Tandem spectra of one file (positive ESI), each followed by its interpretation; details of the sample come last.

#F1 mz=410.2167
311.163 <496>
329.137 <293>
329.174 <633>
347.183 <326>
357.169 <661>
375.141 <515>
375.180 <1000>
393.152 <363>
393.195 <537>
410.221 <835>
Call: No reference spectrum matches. No confident formula. Eluted at 402 s.

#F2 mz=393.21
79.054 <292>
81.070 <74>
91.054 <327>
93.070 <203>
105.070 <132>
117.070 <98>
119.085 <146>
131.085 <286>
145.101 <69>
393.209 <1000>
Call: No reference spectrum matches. No confident formula. By mass alone: 131.085 C10H11+, 91.054 C7H7+, 79.054 C6H7+. Often a marker: 91.054 (benzyl or tropylium); isomers are possible. Eluted at 405 s.

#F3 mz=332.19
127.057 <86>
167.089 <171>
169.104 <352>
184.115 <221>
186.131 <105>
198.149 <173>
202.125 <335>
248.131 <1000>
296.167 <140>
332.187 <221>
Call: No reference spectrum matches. No confident formula. Eluted at 410 s.

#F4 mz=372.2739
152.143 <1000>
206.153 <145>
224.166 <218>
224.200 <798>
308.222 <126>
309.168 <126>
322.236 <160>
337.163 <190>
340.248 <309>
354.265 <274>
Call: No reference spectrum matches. No confident formula. By mass alone: 152.143 C10H18N+. Eluted at 413 s.

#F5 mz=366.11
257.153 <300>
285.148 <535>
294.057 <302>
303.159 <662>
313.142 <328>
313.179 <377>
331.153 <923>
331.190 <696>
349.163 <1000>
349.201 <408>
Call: Likely metal adduct ion. Estimated probability 0.52. Eluted at 417 s.

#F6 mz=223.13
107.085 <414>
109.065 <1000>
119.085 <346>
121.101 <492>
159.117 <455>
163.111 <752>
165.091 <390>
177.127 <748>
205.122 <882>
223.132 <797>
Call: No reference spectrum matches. No confident formula. Eluted at 420 s.

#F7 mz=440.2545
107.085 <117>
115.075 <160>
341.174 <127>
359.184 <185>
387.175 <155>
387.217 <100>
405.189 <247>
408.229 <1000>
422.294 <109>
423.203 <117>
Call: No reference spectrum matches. No confident formula. By mass alone: 115.075 C6H11O2+, 107.085 C8H11+. Eluted at 434 s.

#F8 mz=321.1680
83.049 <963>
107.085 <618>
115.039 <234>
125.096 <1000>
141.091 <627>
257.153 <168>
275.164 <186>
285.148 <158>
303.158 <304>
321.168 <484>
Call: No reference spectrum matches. No confident formula. By mass alone: 141.091 C8H13O2+, 125.096 C8H13O+, 83.049 C5H7O+. Eluted at 442 s.

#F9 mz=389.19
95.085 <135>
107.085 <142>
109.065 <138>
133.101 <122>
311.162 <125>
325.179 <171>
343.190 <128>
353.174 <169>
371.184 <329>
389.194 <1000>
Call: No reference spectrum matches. No confident formula. By mass alone: 109.065 C7H9O+, 107.085 C8H11+, 95.085 C7H11+. Eluted at 443 s.

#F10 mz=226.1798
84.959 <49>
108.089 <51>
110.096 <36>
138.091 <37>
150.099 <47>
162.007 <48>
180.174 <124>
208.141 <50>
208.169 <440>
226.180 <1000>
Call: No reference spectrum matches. No confident formula. By mass alone: 110.096 C7H12N+. Eluted at 445 s.

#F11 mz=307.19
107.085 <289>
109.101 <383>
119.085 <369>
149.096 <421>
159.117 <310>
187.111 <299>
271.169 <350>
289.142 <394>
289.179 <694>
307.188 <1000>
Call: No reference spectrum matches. No confident formula. By mass alone: 149.096 C10H13O+, 119.085 C9H11+, 109.101 C8H13+. Eluted at 448 s.

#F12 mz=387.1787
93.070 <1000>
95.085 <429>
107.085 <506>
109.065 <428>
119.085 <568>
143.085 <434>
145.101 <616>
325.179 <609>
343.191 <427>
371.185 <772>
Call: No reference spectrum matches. No confident formula. By mass alone: 119.085 C9H11+, 107.085 C8H11+, 93.070 C7H9+. Eluted at 458 s.

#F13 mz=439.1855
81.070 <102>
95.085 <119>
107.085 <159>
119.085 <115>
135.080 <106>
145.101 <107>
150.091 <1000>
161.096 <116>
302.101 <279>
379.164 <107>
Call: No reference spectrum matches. No confident formula. By mass alone: 150.091 C9H12NO+, 107.085 C8H11+, 95.085 C7H11+. Eluted at 459 s.

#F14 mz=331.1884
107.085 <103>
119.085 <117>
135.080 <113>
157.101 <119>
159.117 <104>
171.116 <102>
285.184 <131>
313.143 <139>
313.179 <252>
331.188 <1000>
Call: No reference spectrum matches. No confident formula. By mass alone: 157.101 C12H13+, 135.080 C9H11O+, 119.085 C9H11+. Eluted at 470 s.

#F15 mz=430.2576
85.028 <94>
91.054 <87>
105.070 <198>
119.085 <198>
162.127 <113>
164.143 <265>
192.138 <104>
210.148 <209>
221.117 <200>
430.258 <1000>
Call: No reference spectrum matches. No confident formula. By mass alone: 164.143 C11H18N+, 119.085 C9H11+, 105.070 C8H9+. Eluted at 472 s.

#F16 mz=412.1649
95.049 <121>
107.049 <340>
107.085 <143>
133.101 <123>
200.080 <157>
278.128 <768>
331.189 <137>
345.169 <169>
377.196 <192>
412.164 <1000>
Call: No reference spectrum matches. No confident formula. By mass alone: 107.085 C8H11+, 107.049 C7H7O+, 95.049 C6H7O+. Eluted at 475 s.

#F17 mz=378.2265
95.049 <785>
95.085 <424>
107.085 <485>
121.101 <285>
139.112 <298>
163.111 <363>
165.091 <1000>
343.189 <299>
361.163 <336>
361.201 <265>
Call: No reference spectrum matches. No confident formula. By mass alone: 107.085 C8H11+, 95.085 C7H11+, 95.049 C6H7O+. Eluted at 488 s.

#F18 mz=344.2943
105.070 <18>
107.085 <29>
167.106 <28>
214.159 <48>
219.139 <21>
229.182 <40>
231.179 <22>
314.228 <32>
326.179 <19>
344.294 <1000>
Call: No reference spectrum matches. No confident formula. By mass alone: 107.085 C8H11+, 105.070 C8H9+. Eluted at 494 s.

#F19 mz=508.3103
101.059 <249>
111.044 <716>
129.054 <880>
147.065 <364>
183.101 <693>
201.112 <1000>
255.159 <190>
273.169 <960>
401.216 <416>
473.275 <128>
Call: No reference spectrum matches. No confident formula. By mass alone: 147.065 C6H11O4+, 129.054 C6H9O3+, 111.044 C6H7O2+. Eluted at 495 s.

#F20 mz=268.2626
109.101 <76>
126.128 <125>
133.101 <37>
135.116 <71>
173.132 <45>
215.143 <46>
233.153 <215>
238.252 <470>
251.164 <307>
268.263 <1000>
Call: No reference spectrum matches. No confident formula. By mass alone: 126.128 C8H16N+, 109.101 C8H13+. Eluted at 505 s.

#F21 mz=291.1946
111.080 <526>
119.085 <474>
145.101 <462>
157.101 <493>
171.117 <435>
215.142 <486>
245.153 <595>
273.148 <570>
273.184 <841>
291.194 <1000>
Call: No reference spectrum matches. No confident formula. By mass alone: 157.101 C12H13+, 119.085 C9H11+, 111.080 C7H11O+. Eluted at 519 s.

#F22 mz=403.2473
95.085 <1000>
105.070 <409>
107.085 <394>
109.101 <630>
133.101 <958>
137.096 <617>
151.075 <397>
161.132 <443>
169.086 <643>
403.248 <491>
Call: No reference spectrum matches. No confident formula. By mass alone: 169.086 C9H13O3+, 109.101 C8H13+, 95.085 C7H11+. Eluted at 522 s.

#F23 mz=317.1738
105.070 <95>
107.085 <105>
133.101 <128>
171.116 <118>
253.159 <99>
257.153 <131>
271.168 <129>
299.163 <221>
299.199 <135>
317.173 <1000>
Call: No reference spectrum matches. No confident formula. By mass alone: 171.116 C13H15+, 107.085 C8H11+, 105.070 C8H9+. Eluted at 541 s.

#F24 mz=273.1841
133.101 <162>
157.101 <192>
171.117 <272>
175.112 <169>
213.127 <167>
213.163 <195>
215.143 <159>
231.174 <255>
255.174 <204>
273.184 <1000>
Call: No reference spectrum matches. No confident formula. By mass alone: 171.117 C13H15+, 157.101 C12H13+. Eluted at 543 s.

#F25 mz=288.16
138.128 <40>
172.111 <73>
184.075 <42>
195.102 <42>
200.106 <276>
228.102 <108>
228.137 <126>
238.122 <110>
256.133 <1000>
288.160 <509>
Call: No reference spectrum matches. No confident formula. By mass alone: 172.111 C12H14N+. Eluted at 549 s.

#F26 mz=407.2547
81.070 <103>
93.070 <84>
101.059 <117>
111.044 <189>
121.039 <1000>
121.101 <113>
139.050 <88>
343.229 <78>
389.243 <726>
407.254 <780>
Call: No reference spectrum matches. No confident formula. By mass alone: 121.101 C9H13+, 111.044 C6H7O2+, 101.059 C5H9O2+. Eluted at 549 s.

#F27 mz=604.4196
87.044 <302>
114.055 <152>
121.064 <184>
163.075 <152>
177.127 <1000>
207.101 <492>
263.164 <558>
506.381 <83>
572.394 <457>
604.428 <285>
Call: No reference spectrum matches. No confident formula. By mass alone: 121.064 C8H9O+, 114.055 C5H8NO2+, 87.044 C4H7O2+. Eluted at 570 s.

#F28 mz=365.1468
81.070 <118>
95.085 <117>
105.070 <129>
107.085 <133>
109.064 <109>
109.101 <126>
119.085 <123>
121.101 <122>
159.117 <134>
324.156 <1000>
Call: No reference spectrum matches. No confident formula. By mass alone: 159.117 C12H15+, 107.085 C8H11+, 105.070 C8H9+. Eluted at 572 s.

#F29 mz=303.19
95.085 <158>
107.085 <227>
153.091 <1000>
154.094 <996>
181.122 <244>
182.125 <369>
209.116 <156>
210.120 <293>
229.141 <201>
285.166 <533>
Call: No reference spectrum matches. No confident formula. By mass alone: 107.085 C8H11+, 95.085 C7H11+. Eluted at 573 s.

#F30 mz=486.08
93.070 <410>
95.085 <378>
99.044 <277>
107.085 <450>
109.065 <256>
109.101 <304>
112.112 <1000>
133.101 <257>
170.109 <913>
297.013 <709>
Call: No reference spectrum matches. No confident formula. By mass alone: 112.112 C7H14N+, 107.085 C8H11+, 93.070 C7H9+. Eluted at 575 s.

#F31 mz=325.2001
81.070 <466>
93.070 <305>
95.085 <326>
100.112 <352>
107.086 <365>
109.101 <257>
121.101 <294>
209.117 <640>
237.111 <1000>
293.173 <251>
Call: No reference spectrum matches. No confident formula. By mass alone: 107.086 C8H11+, 100.112 C6H14N+, 81.070 C6H9+. Eluted at 578 s.

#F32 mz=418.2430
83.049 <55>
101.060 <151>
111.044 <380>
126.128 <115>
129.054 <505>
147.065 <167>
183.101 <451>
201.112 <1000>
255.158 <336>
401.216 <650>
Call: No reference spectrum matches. No confident formula. By mass alone: 147.065 C6H11O4+, 129.054 C6H9O3+, 111.044 C6H7O2+. Eluted at 581 s.

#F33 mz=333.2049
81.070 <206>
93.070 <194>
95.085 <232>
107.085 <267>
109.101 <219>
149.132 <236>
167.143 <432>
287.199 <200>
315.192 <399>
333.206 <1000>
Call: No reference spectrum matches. No confident formula. By mass alone: 167.143 C11H19O+, 149.132 C11H17+, 107.085 C8H11+. Eluted at 587 s.

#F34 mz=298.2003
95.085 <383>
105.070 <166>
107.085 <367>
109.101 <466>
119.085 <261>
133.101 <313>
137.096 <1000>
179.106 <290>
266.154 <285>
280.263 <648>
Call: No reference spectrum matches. No confident formula. By mass alone: 137.096 C9H13O+, 109.101 C8H13+, 95.085 C7H11+. Eluted at 587 s.
